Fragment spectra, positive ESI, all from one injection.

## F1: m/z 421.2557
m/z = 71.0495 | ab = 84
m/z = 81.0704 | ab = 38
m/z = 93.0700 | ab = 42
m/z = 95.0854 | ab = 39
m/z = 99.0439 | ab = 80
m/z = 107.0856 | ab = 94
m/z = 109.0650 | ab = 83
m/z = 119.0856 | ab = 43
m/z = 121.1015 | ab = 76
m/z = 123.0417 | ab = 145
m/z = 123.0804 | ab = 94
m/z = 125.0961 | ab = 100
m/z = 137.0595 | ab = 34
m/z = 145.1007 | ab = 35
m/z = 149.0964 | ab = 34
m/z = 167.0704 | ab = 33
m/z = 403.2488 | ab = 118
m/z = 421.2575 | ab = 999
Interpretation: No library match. No confident formula. By mass alone: 167.0704 C9H11O3+, 149.0964 C10H13O+, 145.1007 C11H13+, 125.0961 C8H13O+, 123.0804 C8H11O+, 121.1015 C9H13+, 119.0856 C9H11+, 109.0650 C7H9O+, 107.0856 C8H11+, 99.0439 C5H7O2+, 95.0854 C7H11+, 93.0700 C7H9+, 81.0704 C6H9+, 71.0495 C4H7O+. RT = 238 s

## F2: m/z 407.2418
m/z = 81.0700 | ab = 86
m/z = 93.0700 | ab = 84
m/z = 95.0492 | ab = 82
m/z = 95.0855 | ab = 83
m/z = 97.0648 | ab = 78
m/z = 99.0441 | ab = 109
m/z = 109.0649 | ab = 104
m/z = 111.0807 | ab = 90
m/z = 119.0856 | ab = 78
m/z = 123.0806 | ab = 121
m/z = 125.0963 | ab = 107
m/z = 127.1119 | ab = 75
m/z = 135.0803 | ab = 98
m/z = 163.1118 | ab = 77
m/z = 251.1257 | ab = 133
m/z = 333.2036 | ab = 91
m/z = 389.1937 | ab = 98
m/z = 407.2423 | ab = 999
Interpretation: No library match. No confident formula. By mass alone: 163.1118 C11H15O+, 135.0803 C9H11O+, 127.1119 C8H15O+, 125.0963 C8H13O+, 123.0806 C8H11O+, 119.0856 C9H11+, 111.0807 C7H11O+, 109.0649 C7H9O+, 99.0441 C5H7O2+, 97.0648 C6H9O+, 95.0855 C7H11+, 95.0492 C6H7O+, 93.0700 C7H9+, 81.0700 C6H9+. RT = 240 s

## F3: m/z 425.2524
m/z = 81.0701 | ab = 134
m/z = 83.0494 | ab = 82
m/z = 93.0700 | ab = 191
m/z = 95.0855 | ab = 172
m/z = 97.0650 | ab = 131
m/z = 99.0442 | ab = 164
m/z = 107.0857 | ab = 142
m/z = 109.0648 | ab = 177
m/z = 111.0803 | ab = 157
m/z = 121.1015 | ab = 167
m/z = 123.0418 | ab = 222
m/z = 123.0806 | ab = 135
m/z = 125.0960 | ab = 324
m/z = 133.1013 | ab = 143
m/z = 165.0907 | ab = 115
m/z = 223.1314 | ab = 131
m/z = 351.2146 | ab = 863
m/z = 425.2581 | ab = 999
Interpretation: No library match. No confident formula. By mass alone: 133.1013 C10H13+, 125.0960 C8H13O+, 123.0806 C8H11O+, 121.1015 C9H13+, 111.0803 C7H11O+, 109.0648 C7H9O+, 107.0857 C8H11+, 99.0442 C5H7O2+, 97.0650 C6H9O+, 95.0855 C7H11+, 93.0700 C7H9+, 83.0494 C5H7O+, 81.0701 C6H9+. RT = 240 s

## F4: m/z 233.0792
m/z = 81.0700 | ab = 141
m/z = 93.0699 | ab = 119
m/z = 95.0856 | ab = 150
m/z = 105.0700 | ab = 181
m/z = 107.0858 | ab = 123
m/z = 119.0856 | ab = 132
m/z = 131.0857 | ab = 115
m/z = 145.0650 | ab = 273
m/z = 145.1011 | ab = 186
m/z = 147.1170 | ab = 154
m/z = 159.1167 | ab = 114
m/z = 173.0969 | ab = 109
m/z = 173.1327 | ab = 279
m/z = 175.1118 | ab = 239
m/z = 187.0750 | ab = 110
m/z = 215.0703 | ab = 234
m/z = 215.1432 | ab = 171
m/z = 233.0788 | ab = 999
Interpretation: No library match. No confident formula. Neutral losses: CH2O2 to 187.0750. By mass alone: 145.1011 C11H13+, 131.0857 C10H11+, 119.0856 C9H11+, 107.0858 C8H11+, 105.0700 C8H9+, 95.0856 C7H11+, 93.0699 C7H9+, 81.0700 C6H9+. RT = 241 s

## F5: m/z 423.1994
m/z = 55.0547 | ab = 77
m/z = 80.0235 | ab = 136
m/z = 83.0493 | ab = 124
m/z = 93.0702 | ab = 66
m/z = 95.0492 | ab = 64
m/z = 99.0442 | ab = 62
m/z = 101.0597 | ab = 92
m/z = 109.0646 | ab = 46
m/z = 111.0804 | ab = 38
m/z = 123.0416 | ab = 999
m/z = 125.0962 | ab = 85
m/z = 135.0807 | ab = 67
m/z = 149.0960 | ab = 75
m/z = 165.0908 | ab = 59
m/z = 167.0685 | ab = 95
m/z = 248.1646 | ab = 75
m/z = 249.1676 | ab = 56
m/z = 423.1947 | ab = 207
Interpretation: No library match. No confident formula. By mass alone: 149.0960 C10H13O+, 135.0807 C9H11O+, 125.0962 C8H13O+, 101.0597 C5H9O2+, 99.0442 C5H7O2+, 95.0492 C6H7O+, 93.0702 C7H9+, 83.0493 C5H7O+, 55.0547 C4H7+. RT = 242 s

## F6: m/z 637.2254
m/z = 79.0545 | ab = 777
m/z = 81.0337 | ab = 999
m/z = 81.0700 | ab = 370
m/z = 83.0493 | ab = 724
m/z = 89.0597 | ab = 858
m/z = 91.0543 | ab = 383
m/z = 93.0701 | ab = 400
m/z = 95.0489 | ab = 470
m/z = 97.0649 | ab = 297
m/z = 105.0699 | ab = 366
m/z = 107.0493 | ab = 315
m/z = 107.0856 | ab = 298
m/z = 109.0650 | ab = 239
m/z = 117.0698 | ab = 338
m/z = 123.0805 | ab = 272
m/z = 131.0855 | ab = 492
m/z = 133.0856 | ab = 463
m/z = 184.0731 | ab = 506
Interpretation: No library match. No confident formula. By mass alone: 133.0856 C6H13O3+, 131.0855 C10H11+, 123.0805 C8H11O+, 117.0698 C9H9+, 109.0650 C7H9O+, 107.0856 C8H11+, 107.0493 C7H7O+, 105.0699 C8H9+, 97.0649 C6H9O+, 95.0489 C6H7O+, 93.0701 C7H9+, 91.0543 C7H7+, 89.0597 C4H9O2+, 83.0493 C5H7O+, 81.0700 C6H9+, 81.0337 C5H5O+, 79.0545 C6H7+. Often a marker: 133.0856 (polyethylene glycol unit), 91.0543 (benzyl or tropylium), 89.0597 (polyethylene glycol unit); isomers are possible. RT = 242 s

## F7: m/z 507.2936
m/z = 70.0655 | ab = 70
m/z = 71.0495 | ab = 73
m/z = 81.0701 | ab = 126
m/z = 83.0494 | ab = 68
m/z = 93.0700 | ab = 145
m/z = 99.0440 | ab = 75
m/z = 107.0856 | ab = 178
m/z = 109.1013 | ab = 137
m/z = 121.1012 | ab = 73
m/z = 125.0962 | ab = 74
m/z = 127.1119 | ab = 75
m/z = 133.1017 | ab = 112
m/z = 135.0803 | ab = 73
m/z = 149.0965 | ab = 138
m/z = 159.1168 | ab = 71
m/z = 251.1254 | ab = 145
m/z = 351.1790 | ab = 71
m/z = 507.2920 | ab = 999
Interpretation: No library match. No confident formula. By mass alone: 159.1168 C12H15+, 149.0965 C10H13O+, 135.0803 C9H11O+, 133.1017 C10H13+, 127.1119 C8H15O+, 125.0962 C8H13O+, 121.1012 C9H13+, 109.1013 C8H13+, 107.0856 C8H11+, 99.0440 C5H7O2+, 93.0700 C7H9+, 83.0494 C5H7O+, 81.0701 C6H9+, 71.0495 C4H7O+, 70.0655 C4H8N+. Often a marker: 70.0655 (proline immonium); isomers are possible. RT = 243 s

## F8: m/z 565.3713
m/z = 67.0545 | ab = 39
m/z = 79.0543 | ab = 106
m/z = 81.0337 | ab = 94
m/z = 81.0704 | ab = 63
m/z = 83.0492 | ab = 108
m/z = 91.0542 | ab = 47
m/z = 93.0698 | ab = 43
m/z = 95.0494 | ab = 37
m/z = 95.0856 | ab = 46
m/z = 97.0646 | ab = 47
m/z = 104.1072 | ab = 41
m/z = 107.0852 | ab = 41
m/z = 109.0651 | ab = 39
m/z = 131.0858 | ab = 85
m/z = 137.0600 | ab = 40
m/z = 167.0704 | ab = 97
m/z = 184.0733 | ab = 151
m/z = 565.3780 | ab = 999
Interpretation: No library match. No confident formula. By mass alone: 167.0704 C9H11O3+, 137.0600 C8H9O2+, 131.0858 C10H11+, 109.0651 C7H9O+, 107.0852 C8H11+, 104.1072 C5H14NO+, 97.0646 C6H9O+, 95.0856 C7H11+, 95.0494 C6H7O+, 93.0698 C7H9+, 91.0542 C7H7+, 83.0492 C5H7O+, 81.0704 C6H9+, 81.0337 C5H5O+, 79.0543 C6H7+, 67.0545 C5H7+. Often a marker: 104.1072 (choline), 91.0542 (benzyl or tropylium); isomers are possible. RT = 243 s

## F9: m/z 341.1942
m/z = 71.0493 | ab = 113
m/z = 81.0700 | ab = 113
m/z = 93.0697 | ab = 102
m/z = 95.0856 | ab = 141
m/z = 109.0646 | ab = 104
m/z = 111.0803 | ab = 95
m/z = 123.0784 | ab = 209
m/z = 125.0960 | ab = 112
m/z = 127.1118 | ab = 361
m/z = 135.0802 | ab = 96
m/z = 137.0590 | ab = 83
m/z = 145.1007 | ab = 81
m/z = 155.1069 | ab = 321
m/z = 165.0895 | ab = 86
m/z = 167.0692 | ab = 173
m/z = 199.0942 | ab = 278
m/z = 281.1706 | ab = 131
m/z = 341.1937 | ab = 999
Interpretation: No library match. No confident formula. By mass alone: 155.1069 C9H15O2+, 135.0802 C9H11O+, 127.1118 C8H15O+, 125.0960 C8H13O+, 111.0803 C7H11O+, 109.0646 C7H9O+, 95.0856 C7H11+, 93.0697 C7H9+, 81.0700 C6H9+, 71.0493 C4H7O+. RT = 243 s

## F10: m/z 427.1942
m/z = 59.0494 | ab = 58 | label = C3H7O+
m/z = 81.0699 | ab = 58 | label = C6H9+
m/z = 85.0647 | ab = 51 | label = C5H9O+
m/z = 93.0698 | ab = 64 | label = C7H9+
m/z = 95.0489 | ab = 58 | label = C6H7O+
m/z = 95.0855 | ab = 67 | label = C7H11+
m/z = 97.1011 | ab = 73 | label = C7H13+
m/z = 107.0855 | ab = 87 | label = C8H11+
m/z = 109.0645 | ab = 61 | label = C7H9O+
m/z = 111.0803 | ab = 55 | label = C7H11O+
m/z = 123.0428 | ab = 64
m/z = 123.0802 | ab = 64 | label = C8H11O+
m/z = 125.0962 | ab = 133 | label = C8H13O+
m/z = 177.0548 | ab = 116 | label = C10H9O3+
m/z = 183.0632 | ab = 122 | label = C7H12NaO4+
m/z = 211.0938 | ab = 78 | label = C9H16NaO4+
m/z = 267.1203 | ab = 142 | label = C12H20NaO5+ (loss of C7H12O4)
m/z = 427.1926 | ab = 999 | label = precursor
Interpretation: Ion formula probably C19H32NaO9+. RT = 243 s

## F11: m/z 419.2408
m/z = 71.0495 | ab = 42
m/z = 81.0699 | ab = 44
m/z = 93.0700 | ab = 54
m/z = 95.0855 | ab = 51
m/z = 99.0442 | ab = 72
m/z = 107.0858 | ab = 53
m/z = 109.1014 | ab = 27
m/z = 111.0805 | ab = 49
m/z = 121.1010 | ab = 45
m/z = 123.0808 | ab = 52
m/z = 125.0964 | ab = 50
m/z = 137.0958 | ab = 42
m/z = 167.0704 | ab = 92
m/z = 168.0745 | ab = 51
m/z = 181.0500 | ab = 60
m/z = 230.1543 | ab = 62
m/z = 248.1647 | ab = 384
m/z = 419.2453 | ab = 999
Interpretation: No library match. No confident formula. By mass alone: 167.0704 C9H11O3+, 137.0958 C9H13O+, 125.0964 C8H13O+, 123.0808 C8H11O+, 121.1010 C9H13+, 111.0805 C7H11O+, 109.1014 C8H13+, 107.0858 C8H11+, 99.0442 C5H7O2+, 95.0855 C7H11+, 93.0700 C7H9+, 81.0699 C6H9+, 71.0495 C4H7O+. RT = 244 s

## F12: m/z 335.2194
m/z = 81.0701 | ab = 31
m/z = 85.0649 | ab = 35
m/z = 93.0702 | ab = 44 | label = C7H9+
m/z = 95.0856 | ab = 44 | label = C7H11+
m/z = 107.0859 | ab = 40 | label = C8H11+
m/z = 109.0650 | ab = 55 | label = C7H9O+
m/z = 123.0806 | ab = 46 | label = C8H11O+
m/z = 125.0962 | ab = 132 | label = C8H13O+
m/z = 133.1012 | ab = 33
m/z = 135.0809 | ab = 35
m/z = 149.0961 | ab = 37 | label = C10H13O+ (loss of C8H19NaO3)
m/z = 151.1118 | ab = 34
m/z = 207.1376 | ab = 34
m/z = 277.1772 | ab = 882 | label = C15H26NaO3+ (loss of C3H6O)
m/z = 278.1804 | ab = 65
m/z = 317.1736 | ab = 39
m/z = 317.2106 | ab = 61
m/z = 335.2197 | ab = 999 | label = precursor
Interpretation: Likely formula C18H32O4 ([M+Na]+, ion C18H32NaO4+). A better scan would help confirm this. (p = 0.89). RT = 244 s

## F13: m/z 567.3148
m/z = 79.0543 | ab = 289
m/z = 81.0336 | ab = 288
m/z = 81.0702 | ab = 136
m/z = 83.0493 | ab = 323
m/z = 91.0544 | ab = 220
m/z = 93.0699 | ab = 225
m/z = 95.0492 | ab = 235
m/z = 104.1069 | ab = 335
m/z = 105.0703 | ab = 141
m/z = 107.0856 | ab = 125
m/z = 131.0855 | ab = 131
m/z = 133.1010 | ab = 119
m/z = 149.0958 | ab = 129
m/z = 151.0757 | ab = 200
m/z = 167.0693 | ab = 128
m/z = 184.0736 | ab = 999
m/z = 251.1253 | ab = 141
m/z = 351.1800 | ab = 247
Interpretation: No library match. No confident formula. By mass alone: 151.0757 C9H11O2+, 149.0958 C10H13O+, 133.1010 C10H13+, 131.0855 C10H11+, 107.0856 C8H11+, 105.0703 C8H9+, 104.1069 C5H14NO+, 95.0492 C6H7O+, 93.0699 C7H9+, 91.0544 C7H7+, 83.0493 C5H7O+, 81.0702 C6H9+, 81.0336 C5H5O+, 79.0543 C6H7+. Often a marker: 104.1069 (choline), 91.0544 (benzyl or tropylium); isomers are possible. RT = 244 s

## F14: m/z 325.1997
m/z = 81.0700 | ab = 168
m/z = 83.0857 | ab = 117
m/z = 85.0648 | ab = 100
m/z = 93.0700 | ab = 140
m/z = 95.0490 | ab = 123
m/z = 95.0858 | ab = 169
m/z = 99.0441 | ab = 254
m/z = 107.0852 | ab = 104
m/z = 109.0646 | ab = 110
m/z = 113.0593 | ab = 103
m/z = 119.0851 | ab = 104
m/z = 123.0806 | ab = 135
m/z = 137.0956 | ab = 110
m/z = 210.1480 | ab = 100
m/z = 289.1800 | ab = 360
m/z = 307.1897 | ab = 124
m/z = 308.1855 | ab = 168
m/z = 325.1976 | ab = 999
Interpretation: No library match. Ranked ion formulas (unconfirmed): C18H29O5+ 0.85. Under C18H29O5+: main product ions: 307.1897 C18H27O4+, 289.1800 C18H25O3+, 137.0956 C9H13O+, 123.0806 C8H11O+, 119.0851 C9H11+, 113.0593 C6H9O2+, 109.0646 C7H9O+, 107.0852 C8H11+, 99.0441 C5H7O2+, 95.0858 C7H11+, 95.0490 C6H7O+, 93.0700 C7H9+, 85.0648 C5H9O+, 83.0857 C6H11+, 81.0700 C6H9+. Neutral losses: H2O to 307.1897, 2 H2O to 289.1800. RT = 244 s

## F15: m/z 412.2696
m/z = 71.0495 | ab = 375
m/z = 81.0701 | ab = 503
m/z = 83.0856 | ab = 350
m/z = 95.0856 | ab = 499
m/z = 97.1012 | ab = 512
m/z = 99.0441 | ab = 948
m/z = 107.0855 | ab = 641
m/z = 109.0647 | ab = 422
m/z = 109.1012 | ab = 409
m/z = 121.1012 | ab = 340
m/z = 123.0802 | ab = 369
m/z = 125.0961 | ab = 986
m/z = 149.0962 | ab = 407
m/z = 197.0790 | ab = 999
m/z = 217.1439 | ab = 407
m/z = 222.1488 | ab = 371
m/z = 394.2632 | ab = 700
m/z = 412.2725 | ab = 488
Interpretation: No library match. No confident formula. By mass alone: 149.0962 C10H13O+, 125.0961 C8H13O+, 123.0802 C8H11O+, 121.1012 C9H13+, 109.1012 C8H13+, 109.0647 C7H9O+, 107.0855 C8H11+, 99.0441 C5H7O2+, 97.1012 C7H13+, 95.0856 C7H11+, 83.0856 C6H11+, 81.0701 C6H9+, 71.0495 C4H7O+. RT = 245 s

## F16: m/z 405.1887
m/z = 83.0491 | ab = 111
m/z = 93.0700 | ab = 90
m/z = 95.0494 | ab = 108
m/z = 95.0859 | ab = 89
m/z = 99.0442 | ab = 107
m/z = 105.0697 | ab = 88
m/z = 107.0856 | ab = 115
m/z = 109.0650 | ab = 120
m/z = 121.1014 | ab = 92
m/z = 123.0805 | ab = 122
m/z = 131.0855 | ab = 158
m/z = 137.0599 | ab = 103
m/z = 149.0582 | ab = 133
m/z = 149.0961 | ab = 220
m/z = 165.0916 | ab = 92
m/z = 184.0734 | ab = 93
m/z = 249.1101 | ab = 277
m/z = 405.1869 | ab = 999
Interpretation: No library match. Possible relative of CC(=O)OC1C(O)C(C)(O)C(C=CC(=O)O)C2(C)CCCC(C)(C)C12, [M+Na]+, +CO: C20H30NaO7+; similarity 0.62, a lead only. No confident formula. By mass alone: 165.0916 C10H13O2+, 149.0961 C10H13O+, 137.0599 C8H9O2+, 131.0855 C10H11+, 123.0805 C8H11O+, 121.1014 C9H13+, 109.0650 C7H9O+, 107.0856 C8H11+, 105.0697 C8H9+, 99.0442 C5H7O2+, 95.0859 C7H11+, 95.0494 C6H7O+, 93.0700 C7H9+, 83.0491 C5H7O+. RT = 245 s

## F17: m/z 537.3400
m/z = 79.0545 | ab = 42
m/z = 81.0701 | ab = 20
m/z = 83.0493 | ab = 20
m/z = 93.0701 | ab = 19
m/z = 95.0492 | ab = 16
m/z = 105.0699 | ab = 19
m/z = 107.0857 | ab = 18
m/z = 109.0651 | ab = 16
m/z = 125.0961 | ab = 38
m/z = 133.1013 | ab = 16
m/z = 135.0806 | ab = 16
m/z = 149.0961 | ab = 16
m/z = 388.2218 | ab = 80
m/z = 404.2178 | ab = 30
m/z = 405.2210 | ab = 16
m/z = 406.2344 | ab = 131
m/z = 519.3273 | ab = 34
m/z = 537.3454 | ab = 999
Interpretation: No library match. No confident formula. By mass alone: 149.0961 C10H13O+, 135.0806 C9H11O+, 133.1013 C10H13+, 125.0961 C8H13O+, 109.0651 C7H9O+, 107.0857 C8H11+, 105.0699 C8H9+, 95.0492 C6H7O+, 93.0701 C7H9+, 83.0493 C5H7O+, 81.0701 C6H9+, 79.0545 C6H7+. RT = 246 s

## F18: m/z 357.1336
m/z = 67.0546 | ab = 551 | label = C5H7+
m/z = 81.0701 | ab = 419 | label = C6H9+
m/z = 95.0857 | ab = 540 | label = C7H11+
m/z = 97.1012 | ab = 395 | label = C7H13+
m/z = 107.0855 | ab = 346 | label = C8H11+
m/z = 117.0699 | ab = 359 | label = C9H9+
m/z = 123.0441 | ab = 904 | label = C7H7O2+
m/z = 125.0961 | ab = 580 | label = C8H13O+
m/z = 137.0600 | ab = 797 | label = C8H9O2+
m/z = 151.0393 | ab = 453 | label = C8H7O3+
m/z = 177.0550 | ab = 388 | label = C10H9O3+ (loss of C10H12O3)
m/z = 203.0702 | ab = 502 | label = C12H11O3+ (loss of C8H10O3)
m/z = 277.0859 | ab = 349 | label = C18H13O3+ (loss of C2H8O3)
m/z = 295.0980 | ab = 405
m/z = 299.1277 | ab = 357 | label = C18H19O4+ (loss of C2H2O2)
m/z = 307.0970 | ab = 498 | label = C19H15O4+ (loss of CH6O2)
m/z = 327.1228 | ab = 999 | label = C19H19O5+ (loss of CH2O)
m/z = 357.1333 | ab = 921 | label = precursor
Interpretation: Ion formula probably C20H21O6+. A better scan would help confirm this. (p = 0.70). RT = 246 s.
Possible structures for C20H20O6 [M+H]+ (probability): Denudanolide A, C=CCC1=CC2(OC)OC(=O)C(C1=O)C(c1ccc3c(c1)OCO3)C2C, p=0.24; other, p=0.76

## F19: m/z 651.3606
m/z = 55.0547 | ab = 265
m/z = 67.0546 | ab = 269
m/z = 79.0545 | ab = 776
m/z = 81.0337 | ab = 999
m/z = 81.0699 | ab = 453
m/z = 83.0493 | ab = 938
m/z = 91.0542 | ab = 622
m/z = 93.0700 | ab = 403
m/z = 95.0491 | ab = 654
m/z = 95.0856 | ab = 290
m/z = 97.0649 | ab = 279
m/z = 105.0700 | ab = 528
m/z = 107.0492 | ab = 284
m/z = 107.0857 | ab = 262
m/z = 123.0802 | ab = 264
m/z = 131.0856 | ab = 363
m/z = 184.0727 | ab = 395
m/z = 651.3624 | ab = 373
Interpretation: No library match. No confident formula. By mass alone: 131.0856 C10H11+, 123.0802 C8H11O+, 107.0857 C8H11+, 107.0492 C7H7O+, 105.0700 C8H9+, 97.0649 C6H9O+, 95.0856 C7H11+, 95.0491 C6H7O+, 93.0700 C7H9+, 91.0542 C7H7+, 83.0493 C5H7O+, 81.0699 C6H9+, 81.0337 C5H5O+, 79.0545 C6H7+, 67.0546 C5H7+, 55.0547 C4H7+. Often a marker: 91.0542 (benzyl or tropylium); isomers are possible. RT = 247 s

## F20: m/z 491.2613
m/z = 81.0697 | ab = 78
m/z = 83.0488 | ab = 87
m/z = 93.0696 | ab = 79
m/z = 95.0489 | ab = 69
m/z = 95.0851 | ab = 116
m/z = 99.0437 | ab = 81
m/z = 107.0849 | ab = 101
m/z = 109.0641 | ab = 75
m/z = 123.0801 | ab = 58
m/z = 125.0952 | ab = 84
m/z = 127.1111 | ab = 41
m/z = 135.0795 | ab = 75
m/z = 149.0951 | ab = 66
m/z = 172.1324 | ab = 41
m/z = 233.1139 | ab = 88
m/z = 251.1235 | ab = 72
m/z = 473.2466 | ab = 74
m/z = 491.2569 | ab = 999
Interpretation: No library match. No confident formula. By mass alone: 123.0801 C8H11O+, 99.0437 C5H7O2+, 95.0851 C7H11+, 95.0489 C6H7O+, 93.0696 C7H9+, 83.0488 C5H7O+, 81.0697 C6H9+. RT = 247 s

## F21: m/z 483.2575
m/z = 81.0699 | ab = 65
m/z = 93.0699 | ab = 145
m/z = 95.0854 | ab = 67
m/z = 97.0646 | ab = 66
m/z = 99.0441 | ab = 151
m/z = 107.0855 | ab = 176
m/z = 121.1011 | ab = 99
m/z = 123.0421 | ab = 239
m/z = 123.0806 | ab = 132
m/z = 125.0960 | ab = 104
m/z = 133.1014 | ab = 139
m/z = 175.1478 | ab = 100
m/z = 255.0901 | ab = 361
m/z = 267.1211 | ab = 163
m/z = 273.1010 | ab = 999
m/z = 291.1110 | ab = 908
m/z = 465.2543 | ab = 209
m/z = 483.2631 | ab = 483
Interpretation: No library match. No confident formula. By mass alone: 133.1014 C10H13+, 125.0960 C8H13O+, 123.0806 C8H11O+, 121.1011 C9H13+, 107.0855 C8H11+, 99.0441 C5H7O2+, 97.0646 C6H9O+, 95.0854 C7H11+, 93.0699 C7H9+, 81.0699 C6H9+. RT = 247 s

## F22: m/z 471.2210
m/z = 81.0701 | ab = 83 | label = C6H9+
m/z = 93.0700 | ab = 107 | label = C7H9+
m/z = 95.0856 | ab = 78 | label = C7H11+
m/z = 97.1013 | ab = 108 | label = C7H13+
m/z = 107.0856 | ab = 106 | label = C8H11+
m/z = 109.1012 | ab = 91 | label = C8H13+
m/z = 119.0859 | ab = 46 | label = C9H11+
m/z = 125.0964 | ab = 156 | label = C8H13O+
m/z = 127.1122 | ab = 47 | label = C8H15O+
m/z = 151.0758 | ab = 100 | label = C9H11O2+
m/z = 163.1113 | ab = 98 | label = C11H15O+
m/z = 209.1171 | ab = 90 | label = C12H17O3+
m/z = 255.0897 | ab = 274
m/z = 261.0423 | ab = 78
m/z = 273.1010 | ab = 999
m/z = 291.1113 | ab = 941 | label = C16H16N2NaO2+ (loss of C6H16N2O4)
m/z = 292.1161 | ab = 78
m/z = 471.2234 | ab = 571 | label = precursor
Interpretation: Ion formula probably C22H32N4NaO6+. This spectrum alone may not be enough to confirm it. (p = 0.62). RT = 247 s

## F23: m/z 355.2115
m/z = 55.0547 | ab = 291 | label = C4H7+
m/z = 67.0547 | ab = 114 | label = C5H7+
m/z = 69.0702 | ab = 137 | label = C5H9+
m/z = 79.0544 | ab = 137 | label = C6H7+
m/z = 83.0857 | ab = 959 | label = C6H11+
m/z = 93.0699 | ab = 132 | label = C7H9+
m/z = 95.0854 | ab = 149 | label = C7H11+
m/z = 97.1012 | ab = 415 | label = C7H13+
m/z = 107.0856 | ab = 173 | label = C8H11+
m/z = 111.0805 | ab = 596 | label = C7H11O+
m/z = 125.0961 | ab = 613 | label = C8H13O+
m/z = 129.0910 | ab = 262 | label = C7H13O2+
m/z = 139.0754 | ab = 475 | label = C8H11O2+
m/z = 157.0860 | ab = 265 | label = C8H13O3+ (loss of C11H18O3)
m/z = 175.0966 | ab = 816 | label = C8H15O4+ (loss of C11H16O2)
m/z = 189.1120 | ab = 312 | label = C9H17O4+ (loss of C10H14O2)
m/z = 323.0924 | ab = 121
m/z = 355.2110 | ab = 999 | label = precursor
Interpretation: Ion formula probably C19H31O6+. (p = 0.88). RT = 248 s

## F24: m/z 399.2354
m/z = 81.0701 | ab = 126 | label = C6H9+
m/z = 93.0701 | ab = 76 | label = C7H9+
m/z = 97.1012 | ab = 198 | label = C7H13+
m/z = 99.0440 | ab = 90 | label = C5H7O2+
m/z = 107.0854 | ab = 96 | label = C8H11+
m/z = 109.0647 | ab = 109 | label = C7H9O+
m/z = 109.1012 | ab = 146 | label = C8H13+
m/z = 125.0961 | ab = 237 | label = C8H13O+
m/z = 137.0598 | ab = 192 | label = C8H9O2+
m/z = 173.0810 | ab = 84 | label = C8H13O4+
m/z = 183.0997 | ab = 136 | label = C8H16NaO3+
m/z = 189.1121 | ab = 111 | label = C9H17O4+
m/z = 197.0122 | ab = 281
m/z = 215.0226 | ab = 72
m/z = 217.1431 | ab = 80 | label = C11H21O4+ (loss of C8H15NaO3)
m/z = 227.1275 | ab = 71 | label = C12H19O4+ (loss of C7H17NaO3)
m/z = 239.1256 | ab = 104 | label = C11H20NaO4+ (loss of C8H16O3)
m/z = 399.2366 | ab = 999 | label = precursor
Interpretation: Ion formula probably C19H36NaO7+. (p = 0.63). RT = 248 s

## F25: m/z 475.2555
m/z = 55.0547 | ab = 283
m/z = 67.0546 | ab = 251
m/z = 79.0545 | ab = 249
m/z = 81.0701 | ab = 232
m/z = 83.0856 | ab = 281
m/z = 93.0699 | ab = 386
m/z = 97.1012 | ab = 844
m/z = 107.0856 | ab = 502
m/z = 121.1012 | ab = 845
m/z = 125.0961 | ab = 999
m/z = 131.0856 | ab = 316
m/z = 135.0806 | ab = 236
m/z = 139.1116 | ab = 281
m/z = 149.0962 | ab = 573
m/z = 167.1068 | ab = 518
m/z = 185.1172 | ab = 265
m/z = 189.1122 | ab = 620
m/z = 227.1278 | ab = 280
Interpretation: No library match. No confident formula. By mass alone: 167.1068 C10H15O2+, 149.0962 C10H13O+, 139.1116 C9H15O+, 135.0806 C9H11O+, 131.0856 C10H11+, 125.0961 C8H13O+, 121.1012 C9H13+, 107.0856 C8H11+, 97.1012 C7H13+, 93.0699 C7H9+, 83.0856 C6H11+, 81.0701 C6H9+, 79.0545 C6H7+, 67.0546 C5H7+, 55.0547 C4H7+. RT = 249 s

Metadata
MS platform: Q Exactive
Method: C18 RP-UHPLC Q Exactive positive
Run type: blank
Project: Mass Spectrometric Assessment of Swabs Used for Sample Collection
